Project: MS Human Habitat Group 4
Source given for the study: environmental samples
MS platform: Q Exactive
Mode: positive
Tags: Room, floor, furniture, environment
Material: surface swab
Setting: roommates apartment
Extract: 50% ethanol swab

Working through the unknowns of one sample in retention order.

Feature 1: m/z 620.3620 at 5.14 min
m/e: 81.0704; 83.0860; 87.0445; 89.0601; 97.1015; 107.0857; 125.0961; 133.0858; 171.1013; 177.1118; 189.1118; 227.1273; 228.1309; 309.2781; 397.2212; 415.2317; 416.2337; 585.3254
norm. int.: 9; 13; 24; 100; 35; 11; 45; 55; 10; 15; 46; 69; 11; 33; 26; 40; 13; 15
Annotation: Best ion formula, uncertain: C30H54NO12+.
Peaks:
81.0704 = C6H9+
83.0860 = C6H11+
87.0445 = C4H7O2+
89.0601 = C4H9O2+
97.1015 = C7H13+
107.0857 = C8H11+
125.0961 = C8H13O+
171.1013 = C9H15O3+
189.1118 = C9H17O4+
227.1273 = C12H19O4+
309.2781 = C20H37O2+
397.2212 = C21H33O7+
415.2317 = C21H35O8+
585.3254 = C30H49O11+ (H2O + NH3 lost)

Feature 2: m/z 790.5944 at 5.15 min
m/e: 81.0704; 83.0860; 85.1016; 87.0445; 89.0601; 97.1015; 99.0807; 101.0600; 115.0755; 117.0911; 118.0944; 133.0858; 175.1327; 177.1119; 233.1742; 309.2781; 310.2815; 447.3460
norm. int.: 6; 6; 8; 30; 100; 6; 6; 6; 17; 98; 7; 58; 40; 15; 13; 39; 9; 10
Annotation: Fragments with one fitting formula: 117.0911 C6H13O2+, 115.0755 C6H11O2+, 101.0600 C5H9O2+, 99.0807 C6H11O+, 97.1015 C7H13+, 89.0601 C4H9O2+, 87.0445 C4H7O2+, 85.1016 C6H13+, 83.0860 C6H11+, 81.0704 C6H9+. Often a marker: 89.0601 (polyethylene glycol unit); isomers are possible.

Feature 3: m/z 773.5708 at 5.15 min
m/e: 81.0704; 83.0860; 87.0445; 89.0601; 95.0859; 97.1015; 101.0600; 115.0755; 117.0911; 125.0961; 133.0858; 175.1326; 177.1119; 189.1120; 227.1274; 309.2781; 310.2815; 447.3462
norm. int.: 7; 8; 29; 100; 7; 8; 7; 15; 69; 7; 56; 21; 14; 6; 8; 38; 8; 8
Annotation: Fragments with one fitting formula: 125.0961 C8H13O+, 117.0911 C6H13O2+, 115.0755 C6H11O2+, 101.0600 C5H9O2+, 97.1015 C7H13+, 95.0859 C7H11+, 89.0601 C4H9O2+, 87.0445 C4H7O2+, 83.0860 C6H11+, 81.0704 C6H9+. Often a marker: 89.0601 (polyethylene glycol unit); isomers are possible.

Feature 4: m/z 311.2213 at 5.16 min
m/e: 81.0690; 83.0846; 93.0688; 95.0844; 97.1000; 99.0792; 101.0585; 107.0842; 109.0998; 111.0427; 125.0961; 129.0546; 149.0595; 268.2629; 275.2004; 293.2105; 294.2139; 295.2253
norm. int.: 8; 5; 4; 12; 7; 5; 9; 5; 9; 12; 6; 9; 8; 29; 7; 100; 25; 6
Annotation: Likely formula C18H30O4 ([M+H]+, ion C18H31O4+). This scan alone may not settle the call. Estimated probability 0.77.
Peaks:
81.0690 = C6H9+
83.0846 = C6H11+
125.0961 = C8H13O+
129.0546 = C6H9O3+
149.0595 = C9H9O2+
275.2004 = C18H27O2+ (2 H2O lost)
293.2105 = C18H29O3+ (H2O lost)

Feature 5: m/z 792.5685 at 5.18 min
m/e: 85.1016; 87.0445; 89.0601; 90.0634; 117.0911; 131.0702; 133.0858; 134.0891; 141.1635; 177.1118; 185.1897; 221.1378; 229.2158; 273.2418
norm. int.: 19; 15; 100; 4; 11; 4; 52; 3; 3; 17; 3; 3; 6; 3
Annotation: [M+NH4]+ of C38H78O15; a weak lead is CCCCCCCCCCOCCOCCOCCOCCOCCOCCOCCOCCOCCOCCOCCOCCOCCOCCO or something close to it. Class: Organooxygen compounds. Estimated probability 0.69.
Chance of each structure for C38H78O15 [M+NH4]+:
CCCCCCCCCCOCCOCCOCCOCCOCCOCCOCCOCCOCCOCCOCCOCCOCCOCCO (69%)
other (31%)
Peaks:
85.1016 = C6H13+
87.0445 = C4H7O2+
89.0601 = C4H9O2+
117.0911 = C6H13O2+
229.2158 = C14H29O2+

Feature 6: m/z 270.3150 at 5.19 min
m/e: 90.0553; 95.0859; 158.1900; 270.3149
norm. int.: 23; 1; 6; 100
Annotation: Composition C18H40N+; not identified further.

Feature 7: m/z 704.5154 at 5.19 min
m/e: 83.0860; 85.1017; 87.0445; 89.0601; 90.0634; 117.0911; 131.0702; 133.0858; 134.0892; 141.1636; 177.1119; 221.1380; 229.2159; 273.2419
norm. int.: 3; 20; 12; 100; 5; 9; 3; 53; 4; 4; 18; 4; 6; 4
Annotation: [M+NH4]+ of C34H70O13; a weak lead is CCCCCCCCCCOCCOCCOCCOCCOCCOCCOCCOCCOCCOCCOCCOCCO or something close to it. Class: Organooxygen compounds. Estimated probability 0.54.
Chance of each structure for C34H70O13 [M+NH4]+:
CCCCCCCCCCOCCOCCOCCOCCOCCOCCOCCOCCOCCOCCOCCOCCO (54%)
other (46%)
Peaks:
85.1017 = C6H13+
87.0445 = C4H7O2+
89.0601 = C4H9O2+
117.0911 = C6H13O2+
229.2159 = C14H29O2+
273.2419 = C16H33O3+

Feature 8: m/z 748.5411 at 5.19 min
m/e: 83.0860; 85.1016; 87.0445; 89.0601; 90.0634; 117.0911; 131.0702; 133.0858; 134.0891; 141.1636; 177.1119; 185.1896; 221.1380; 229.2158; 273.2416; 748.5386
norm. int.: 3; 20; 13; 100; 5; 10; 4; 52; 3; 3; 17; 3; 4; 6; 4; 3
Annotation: [M+NH4]+ of C36H74O14; a weak lead is CCCCCCCCCCOCCOCCOCCOCCOCCOCCOCCOCCOCCOCCOCCOCCOCCO or something close to it. Class: Organooxygen compounds. Estimated probability 0.58.
Chance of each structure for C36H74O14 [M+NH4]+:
CCCCCCCCCCOCCOCCOCCOCCOCCOCCOCCOCCOCCOCCOCCOCCOCCO (58%)
other (42%)
Peaks:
85.1016 = C6H13+
87.0445 = C4H7O2+
89.0601 = C4H9O2+
117.0911 = C6H13O2+
229.2158 = C14H29O2+
748.5386 = C36H78NO14+ (precursor)
